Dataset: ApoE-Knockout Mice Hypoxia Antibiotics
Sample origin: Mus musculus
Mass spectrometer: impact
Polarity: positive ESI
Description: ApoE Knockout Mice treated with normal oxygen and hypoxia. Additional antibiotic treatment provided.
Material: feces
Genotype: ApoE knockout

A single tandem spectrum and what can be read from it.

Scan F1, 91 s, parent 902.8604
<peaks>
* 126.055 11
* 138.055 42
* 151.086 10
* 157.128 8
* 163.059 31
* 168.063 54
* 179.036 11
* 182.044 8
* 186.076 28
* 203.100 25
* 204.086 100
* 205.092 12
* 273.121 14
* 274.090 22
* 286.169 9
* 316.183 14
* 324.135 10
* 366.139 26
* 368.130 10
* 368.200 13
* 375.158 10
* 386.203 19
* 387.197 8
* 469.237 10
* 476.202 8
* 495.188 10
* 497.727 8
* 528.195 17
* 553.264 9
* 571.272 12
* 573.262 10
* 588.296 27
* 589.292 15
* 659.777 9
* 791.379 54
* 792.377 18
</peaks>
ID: By mass alone: 138.055 C7H8NO2+, 126.055 C6H8NO2+. Formula: undetermined. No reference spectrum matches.
